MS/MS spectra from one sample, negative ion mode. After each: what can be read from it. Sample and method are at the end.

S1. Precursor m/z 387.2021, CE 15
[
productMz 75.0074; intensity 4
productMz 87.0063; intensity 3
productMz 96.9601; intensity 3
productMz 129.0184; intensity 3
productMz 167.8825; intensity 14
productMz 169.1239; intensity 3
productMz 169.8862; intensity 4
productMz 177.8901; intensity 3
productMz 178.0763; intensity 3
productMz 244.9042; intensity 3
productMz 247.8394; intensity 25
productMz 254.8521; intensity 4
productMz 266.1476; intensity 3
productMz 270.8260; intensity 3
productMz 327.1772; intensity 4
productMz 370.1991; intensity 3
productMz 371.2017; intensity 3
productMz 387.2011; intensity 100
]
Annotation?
The ion is C19H31O8-. This scan alone may not settle the call. It comes off at 3.6 min.

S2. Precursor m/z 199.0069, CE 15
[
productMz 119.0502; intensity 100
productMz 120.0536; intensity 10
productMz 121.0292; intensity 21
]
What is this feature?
Likely formula C8H8O4S ([M-H]-, ion C8H7O4S-). (p = 0.78). It comes off at 4.1 min.
Peak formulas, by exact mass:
119.0502: C8H7O- loss of SO3
121.0292: C7H5O2- loss of CH2O2S
Ranked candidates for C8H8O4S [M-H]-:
4-vinylphenol sulfate, C=Cc1ccc(OS(=O)(=O)O)cc1: 17%
something else: 83%

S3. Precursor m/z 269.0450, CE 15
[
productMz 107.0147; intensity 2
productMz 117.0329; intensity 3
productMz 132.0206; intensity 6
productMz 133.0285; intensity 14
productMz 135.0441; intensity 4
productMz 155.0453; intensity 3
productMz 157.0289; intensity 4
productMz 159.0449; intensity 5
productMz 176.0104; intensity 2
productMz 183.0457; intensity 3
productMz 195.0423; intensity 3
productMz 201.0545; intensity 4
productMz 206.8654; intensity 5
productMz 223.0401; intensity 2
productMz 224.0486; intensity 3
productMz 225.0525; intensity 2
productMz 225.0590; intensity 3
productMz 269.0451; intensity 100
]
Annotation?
The ion is C15H9O5-. It comes off at 4.9 min.

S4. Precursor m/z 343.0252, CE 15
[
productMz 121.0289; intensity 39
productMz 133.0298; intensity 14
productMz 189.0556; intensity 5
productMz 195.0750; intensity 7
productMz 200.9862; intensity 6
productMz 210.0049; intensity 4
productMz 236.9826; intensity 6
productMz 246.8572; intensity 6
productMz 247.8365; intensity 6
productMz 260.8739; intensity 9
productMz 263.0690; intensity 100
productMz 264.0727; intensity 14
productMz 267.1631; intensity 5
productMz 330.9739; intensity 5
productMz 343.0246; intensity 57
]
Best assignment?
Best ion formula, uncertain: C15H12NaO6S-. This ion alone may not settle the call. (p = 0.82). It comes off at 5.1 min.
Peak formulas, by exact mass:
121.0289: C7H5O2-
133.0298: C8H5O2-
189.0556: C11H9O3- loss of C4H3NaO3S
200.9862: C7H5O5S- loss of C8H7NaO
263.0690: C15H12NaO3- loss of SO3
343.0246: C15H12NaO6S- precursor

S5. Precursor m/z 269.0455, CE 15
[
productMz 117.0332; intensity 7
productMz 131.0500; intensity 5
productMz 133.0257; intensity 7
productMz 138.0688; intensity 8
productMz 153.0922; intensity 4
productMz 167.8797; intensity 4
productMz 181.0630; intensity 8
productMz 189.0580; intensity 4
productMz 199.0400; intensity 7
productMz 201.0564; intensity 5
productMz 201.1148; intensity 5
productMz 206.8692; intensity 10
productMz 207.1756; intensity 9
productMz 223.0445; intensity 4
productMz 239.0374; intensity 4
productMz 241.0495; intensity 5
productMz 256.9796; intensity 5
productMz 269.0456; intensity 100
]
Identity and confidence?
Best ion formula, uncertain: C15H9O5-. It comes off at 5.7 min.

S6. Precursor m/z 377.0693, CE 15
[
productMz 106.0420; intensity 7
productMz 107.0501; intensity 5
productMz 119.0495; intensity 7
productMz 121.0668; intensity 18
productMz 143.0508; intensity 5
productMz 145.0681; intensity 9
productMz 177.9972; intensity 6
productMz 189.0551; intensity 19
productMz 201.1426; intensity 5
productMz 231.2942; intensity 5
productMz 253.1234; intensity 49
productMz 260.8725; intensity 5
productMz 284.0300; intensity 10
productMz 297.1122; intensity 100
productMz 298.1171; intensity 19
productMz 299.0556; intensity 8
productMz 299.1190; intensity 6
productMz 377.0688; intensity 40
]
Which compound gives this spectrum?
Likely formula C18H18O7S ([M-H]-, ion C18H17O7S-). This scan alone may not settle the call. (p = 0.92). It comes off at 6.0 min.
Peak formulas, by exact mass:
107.0501: C7H7O-
119.0495: C8H7O-
121.0668: C8H9O-
143.0508: C10H7O-
189.0551: C11H9O3- loss of C7H8O4S
253.1234: C17H17O2- loss of CO5S
297.1122: C18H17O4- loss of SO3
299.0556: C16H11O6- loss of C2H6OS
377.0688: C18H17O7S- precursor
Ranked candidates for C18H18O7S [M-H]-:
Enterolactone 3''-sulfate, O=C1OCC(Cc2cccc(OS(=O)(=O)O)c2)C1Cc1cccc(O)c1: 35%
Enterolactone 3'-sulfate, O=C1OCC(Cc2cccc(O)c2)C1Cc1cccc(OS(=O)(=O)O)c1: 30%
something else: 35%

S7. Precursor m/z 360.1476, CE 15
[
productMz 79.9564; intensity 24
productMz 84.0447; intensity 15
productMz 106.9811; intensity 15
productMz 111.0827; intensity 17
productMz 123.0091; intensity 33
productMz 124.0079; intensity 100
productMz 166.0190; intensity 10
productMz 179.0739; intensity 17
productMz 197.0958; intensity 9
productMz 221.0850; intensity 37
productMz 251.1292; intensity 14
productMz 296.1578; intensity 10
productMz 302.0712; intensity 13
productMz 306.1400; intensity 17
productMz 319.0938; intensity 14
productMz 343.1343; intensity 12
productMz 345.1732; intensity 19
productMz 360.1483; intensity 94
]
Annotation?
Ranked ion formulas (unconfirmed): C16H26NO6S- 0.69. If right, neutral C16H27NO6S, [M-H]-. If C16H26NO6S-: main product ions: 306.1400 C13H24NO5S-, 302.0712 C12H16NO6S-, 251.1292 C14H19O4-, 221.0850 C9H17O4S-, 197.0958 C14H13O-, 179.0739 C7H15O3S-, 166.0190 C4H8NO4S-, 124.0079 C2H6NO3S-, 111.0827 C7H11O-, 106.9811 C2H3O3S-, 84.0447 C4H6NO-. It comes off at 7.1 min.

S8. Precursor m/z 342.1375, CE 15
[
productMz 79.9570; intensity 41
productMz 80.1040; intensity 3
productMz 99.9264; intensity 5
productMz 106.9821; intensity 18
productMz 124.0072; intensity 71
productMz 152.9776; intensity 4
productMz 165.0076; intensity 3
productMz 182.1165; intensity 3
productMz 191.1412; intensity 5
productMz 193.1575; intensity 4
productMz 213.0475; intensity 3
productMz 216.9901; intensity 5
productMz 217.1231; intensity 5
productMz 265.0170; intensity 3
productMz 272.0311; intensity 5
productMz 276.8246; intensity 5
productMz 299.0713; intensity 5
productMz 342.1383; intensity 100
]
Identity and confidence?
Ranked ion formulas (unconfirmed): C16H24NO5S- 0.28. It comes off at 7.3 min.

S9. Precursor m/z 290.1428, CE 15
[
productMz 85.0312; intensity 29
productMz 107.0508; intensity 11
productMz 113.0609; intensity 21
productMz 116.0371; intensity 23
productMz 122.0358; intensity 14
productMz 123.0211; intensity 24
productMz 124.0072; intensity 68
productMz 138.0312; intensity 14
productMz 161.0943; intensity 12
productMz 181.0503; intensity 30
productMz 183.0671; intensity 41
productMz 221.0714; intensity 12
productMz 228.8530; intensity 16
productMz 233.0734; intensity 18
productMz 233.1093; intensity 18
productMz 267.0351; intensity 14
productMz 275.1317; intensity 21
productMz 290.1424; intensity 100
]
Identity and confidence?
Ranked ion formulas (unconfirmed): C13H24NO4S- 0.18. It comes off at 7.3 min.

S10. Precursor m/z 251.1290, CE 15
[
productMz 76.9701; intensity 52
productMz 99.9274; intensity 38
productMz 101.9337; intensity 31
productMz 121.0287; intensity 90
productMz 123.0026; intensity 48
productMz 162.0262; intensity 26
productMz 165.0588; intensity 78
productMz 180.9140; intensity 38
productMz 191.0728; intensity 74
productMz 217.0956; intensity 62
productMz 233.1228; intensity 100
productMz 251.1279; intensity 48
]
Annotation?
Best ion formula, uncertain: C14H19O4-. This scan alone may not settle the call. Some main peaks are unassigned, so the spectrum may be mixed. It comes off at 7.5 min.

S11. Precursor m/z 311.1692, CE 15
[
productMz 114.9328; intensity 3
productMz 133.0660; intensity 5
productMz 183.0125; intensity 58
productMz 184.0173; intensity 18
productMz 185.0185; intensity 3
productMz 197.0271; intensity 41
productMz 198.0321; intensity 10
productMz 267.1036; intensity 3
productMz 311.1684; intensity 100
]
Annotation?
Best ion formula, uncertain: C17H27O3S-. The call may need more than this one scan. (p = 0.61). It comes off at 8.6 min.
Peak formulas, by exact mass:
133.0660: C9H9O- loss of C8H18O2S
183.0125: C8H7O3S- loss of C9H20
197.0271: C9H9O3S- loss of C8H18
311.1684: C17H27O3S- precursor
Ranked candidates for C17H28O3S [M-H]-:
4-undecan-3-ylbenzenesulfonic acid, CCCCCCCCC(CC)c1ccc(S(=O)(=O)O)cc1: 11%
something else: 89%

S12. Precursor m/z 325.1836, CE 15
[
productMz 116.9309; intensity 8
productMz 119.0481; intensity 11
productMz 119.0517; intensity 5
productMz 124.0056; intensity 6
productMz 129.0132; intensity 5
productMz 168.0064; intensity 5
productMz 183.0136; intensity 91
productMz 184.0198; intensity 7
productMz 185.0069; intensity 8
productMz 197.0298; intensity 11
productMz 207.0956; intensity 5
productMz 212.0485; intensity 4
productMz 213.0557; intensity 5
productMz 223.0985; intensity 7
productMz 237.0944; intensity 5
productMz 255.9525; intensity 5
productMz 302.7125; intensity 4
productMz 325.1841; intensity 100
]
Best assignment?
Likely formula C18H30O3S ([M-H]-, ion C18H29O3S-). This scan alone may not settle the call. (p = 0.92). It comes off at 11.3 min.
Peak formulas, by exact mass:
119.0517: C8H7O-
183.0136: C8H7O3S- loss of C10H22
237.0944: C13H17O2S- loss of C5H12O
325.1841: C18H29O3S- precursor
Ranked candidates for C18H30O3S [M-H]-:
Dodecylbenzenesulfonic acid, CCCCCCCCCCCCc1ccc(S(=O)(=O)O)cc1: 8%
4-dodecan-3-ylbenzenesulfonic acid, CCCCCCCCCC(CC)c1ccc(S(=O)(=O)O)cc1: 5%
2-dodecylbenzenesulfonic acid, CCCCCCCCCCCCc1ccccc1S(=O)(=O)O: 4%
something else: 83%

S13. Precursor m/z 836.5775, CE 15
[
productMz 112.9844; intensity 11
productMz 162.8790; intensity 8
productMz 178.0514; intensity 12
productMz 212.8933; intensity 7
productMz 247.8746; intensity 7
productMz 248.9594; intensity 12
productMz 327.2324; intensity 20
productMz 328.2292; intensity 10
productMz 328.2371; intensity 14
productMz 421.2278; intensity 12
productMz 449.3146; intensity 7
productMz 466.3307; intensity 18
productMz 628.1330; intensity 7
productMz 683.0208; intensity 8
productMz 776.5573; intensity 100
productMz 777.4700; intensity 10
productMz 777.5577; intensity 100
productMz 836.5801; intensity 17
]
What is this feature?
Tentatively the lipid PE O-40:6 (C45H80NO7P, [M+CH3COO]-). This scan alone may not settle the call. (p = 0.67). It comes off at 11.6 min.
Peak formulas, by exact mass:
178.0514: C9H8NO3-
328.2292: C21H30NO2-
776.5573: C45H79NO7P- loss of C2H4O2
836.5801: C47H83NO9P- precursor

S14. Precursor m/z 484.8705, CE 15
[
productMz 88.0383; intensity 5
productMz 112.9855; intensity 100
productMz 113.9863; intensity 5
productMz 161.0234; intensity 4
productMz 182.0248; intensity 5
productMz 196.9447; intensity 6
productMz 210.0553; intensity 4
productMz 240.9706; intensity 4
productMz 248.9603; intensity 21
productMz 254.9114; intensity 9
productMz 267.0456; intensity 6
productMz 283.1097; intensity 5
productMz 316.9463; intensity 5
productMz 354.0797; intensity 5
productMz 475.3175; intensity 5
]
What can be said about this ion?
Probably not a sample metabolite as such: salt cluster ion, C7H7O14Na4K2-. (p = 0.78). It comes off at 12.6 min.

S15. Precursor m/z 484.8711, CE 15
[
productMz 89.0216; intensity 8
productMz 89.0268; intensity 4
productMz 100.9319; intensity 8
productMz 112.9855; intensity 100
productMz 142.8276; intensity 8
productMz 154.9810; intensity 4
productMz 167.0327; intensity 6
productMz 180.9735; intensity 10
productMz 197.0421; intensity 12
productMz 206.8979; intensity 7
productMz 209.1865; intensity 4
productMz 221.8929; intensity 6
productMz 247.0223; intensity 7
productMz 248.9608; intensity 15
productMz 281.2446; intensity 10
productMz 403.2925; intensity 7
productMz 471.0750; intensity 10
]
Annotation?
Probably not a sample metabolite as such: salt cluster ion, C7H7O14Na4K2-. (p = 0.78). It comes off at 13.1 min.

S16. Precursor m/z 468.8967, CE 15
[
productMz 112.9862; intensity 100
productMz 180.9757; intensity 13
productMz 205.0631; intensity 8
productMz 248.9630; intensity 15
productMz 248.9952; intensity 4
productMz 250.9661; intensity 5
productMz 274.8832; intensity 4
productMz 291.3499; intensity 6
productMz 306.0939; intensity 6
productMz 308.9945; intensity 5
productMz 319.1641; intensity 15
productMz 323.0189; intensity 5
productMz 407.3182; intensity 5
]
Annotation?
Probably not a sample metabolite as such: salt cluster ion, C7H3O10F6Na3K-. (p = 0.67). It comes off at 13.3 min.

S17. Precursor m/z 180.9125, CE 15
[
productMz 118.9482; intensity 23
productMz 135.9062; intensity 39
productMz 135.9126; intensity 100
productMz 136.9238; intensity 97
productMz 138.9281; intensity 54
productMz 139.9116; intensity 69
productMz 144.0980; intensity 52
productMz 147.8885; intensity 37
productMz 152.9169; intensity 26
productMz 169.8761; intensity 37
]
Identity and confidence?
Likely inorganic or metal-containing ion. This scan alone may not settle the call. (p = 0.78). It comes off at 13.8 min.

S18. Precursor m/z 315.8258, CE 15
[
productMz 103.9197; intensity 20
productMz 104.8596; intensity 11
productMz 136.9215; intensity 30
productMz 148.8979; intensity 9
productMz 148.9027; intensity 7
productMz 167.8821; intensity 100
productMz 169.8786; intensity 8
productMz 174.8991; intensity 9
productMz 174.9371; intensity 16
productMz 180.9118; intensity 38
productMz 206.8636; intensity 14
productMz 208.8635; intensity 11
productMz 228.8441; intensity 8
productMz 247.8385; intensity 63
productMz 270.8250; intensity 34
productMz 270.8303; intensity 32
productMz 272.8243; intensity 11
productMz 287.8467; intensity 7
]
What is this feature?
Likely inorganic or metal-containing ion. This scan alone may not settle the call. (p = 0.78). It comes off at 14.2 min.

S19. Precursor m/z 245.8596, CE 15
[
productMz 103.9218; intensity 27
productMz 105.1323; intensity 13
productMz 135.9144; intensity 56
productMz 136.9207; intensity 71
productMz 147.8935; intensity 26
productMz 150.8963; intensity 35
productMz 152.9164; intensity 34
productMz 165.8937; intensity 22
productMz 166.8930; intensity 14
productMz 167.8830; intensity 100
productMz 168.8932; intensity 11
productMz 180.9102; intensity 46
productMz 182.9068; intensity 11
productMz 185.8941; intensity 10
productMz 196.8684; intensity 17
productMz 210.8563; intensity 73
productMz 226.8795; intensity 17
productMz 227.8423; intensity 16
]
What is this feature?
Likely inorganic or metal-containing ion. This scan alone may not settle the call. (p = 0.78). It comes off at 14.7 min.

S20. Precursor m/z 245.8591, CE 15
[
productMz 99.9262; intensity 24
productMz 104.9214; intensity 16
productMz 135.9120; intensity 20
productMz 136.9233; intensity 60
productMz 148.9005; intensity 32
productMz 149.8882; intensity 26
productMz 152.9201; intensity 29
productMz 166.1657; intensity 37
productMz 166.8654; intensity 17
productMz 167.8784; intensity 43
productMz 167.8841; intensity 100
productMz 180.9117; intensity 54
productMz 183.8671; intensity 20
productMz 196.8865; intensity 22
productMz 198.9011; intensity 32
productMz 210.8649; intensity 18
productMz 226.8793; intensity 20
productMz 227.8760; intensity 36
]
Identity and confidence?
Likely inorganic or metal-containing ion. This scan alone may not settle the call. (p = 0.78). It comes off at 14.8 min.

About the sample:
Instrument: Waters SYNAPT G2-S
